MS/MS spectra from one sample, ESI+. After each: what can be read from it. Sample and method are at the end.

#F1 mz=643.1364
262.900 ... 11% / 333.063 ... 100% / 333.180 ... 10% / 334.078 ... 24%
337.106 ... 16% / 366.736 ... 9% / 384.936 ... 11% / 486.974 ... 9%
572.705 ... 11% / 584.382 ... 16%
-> Likely Sulfadimethoxine, COc1cc(NS(=O)(=O)c2ccc(N)cc2)nc(OC)n1 (C12H14N4O4S, [2M+Na]+). Another ion of the same compound would help confirm this. tR 4.7 min.
Annotated peaks: 486.974 = C15H8N6NaO8S2+

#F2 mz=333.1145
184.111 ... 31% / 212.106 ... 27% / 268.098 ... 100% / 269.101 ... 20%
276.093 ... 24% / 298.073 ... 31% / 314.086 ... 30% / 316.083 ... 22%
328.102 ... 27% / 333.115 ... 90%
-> Reads as metal adduct ion. tR 6.9 min.

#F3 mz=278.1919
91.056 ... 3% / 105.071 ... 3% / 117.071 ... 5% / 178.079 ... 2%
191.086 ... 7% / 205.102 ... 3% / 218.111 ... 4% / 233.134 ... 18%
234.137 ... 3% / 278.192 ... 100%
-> Precursor loses C2H7N to 233.134. tR 5.7 min.

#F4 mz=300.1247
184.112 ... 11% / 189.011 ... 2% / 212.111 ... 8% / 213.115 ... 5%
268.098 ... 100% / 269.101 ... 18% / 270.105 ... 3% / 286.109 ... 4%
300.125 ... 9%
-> Precursor loses CH4O to 268.098. Formula candidates: C14H22NO4S+ (score 0.10, explains 63%). tR 6.4 min.

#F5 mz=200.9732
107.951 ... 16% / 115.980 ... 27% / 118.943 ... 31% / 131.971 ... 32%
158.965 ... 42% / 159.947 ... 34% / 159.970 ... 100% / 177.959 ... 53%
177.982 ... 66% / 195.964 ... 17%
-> Reads as inorganic or metal-containing ion. tR 13.6 min.

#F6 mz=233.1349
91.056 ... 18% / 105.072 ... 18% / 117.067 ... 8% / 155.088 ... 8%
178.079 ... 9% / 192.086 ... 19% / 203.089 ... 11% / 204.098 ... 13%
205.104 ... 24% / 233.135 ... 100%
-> Precursor loses C2H4 to 205.104, C6H6 to 155.088. tR 5.7 min.

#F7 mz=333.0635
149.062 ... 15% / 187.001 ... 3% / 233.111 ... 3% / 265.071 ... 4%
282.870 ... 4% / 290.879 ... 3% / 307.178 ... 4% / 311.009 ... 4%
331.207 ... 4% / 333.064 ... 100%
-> Ion formula probably C12H14N4NaO4S+. Another ion of the same compound would help confirm this. tR 4.7 min.

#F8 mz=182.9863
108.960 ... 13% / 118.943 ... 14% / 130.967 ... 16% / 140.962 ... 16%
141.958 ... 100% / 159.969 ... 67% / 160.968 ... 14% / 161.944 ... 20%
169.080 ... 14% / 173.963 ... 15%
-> Reads as inorganic or metal-containing ion. This scan alone may not settle the call. tR 14.0 min.

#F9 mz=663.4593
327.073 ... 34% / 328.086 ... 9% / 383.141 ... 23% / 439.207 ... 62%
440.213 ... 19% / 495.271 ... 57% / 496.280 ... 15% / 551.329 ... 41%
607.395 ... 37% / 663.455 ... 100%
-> Composition C42H64O4P+; not identified further. This scan alone may not settle the call. tR 12.0 min.

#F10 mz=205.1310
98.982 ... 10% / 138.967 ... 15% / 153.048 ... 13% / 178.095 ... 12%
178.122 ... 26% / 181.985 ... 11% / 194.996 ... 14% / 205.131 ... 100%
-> Composition C10H18N2NaO+; not identified further. Another ion of the same compound would help confirm this. tR 4.4 min.

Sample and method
Acquired on: maXis 4G
Study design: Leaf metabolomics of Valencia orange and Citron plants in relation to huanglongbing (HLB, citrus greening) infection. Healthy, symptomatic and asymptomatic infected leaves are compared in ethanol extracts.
Run type: pooled QC
Title: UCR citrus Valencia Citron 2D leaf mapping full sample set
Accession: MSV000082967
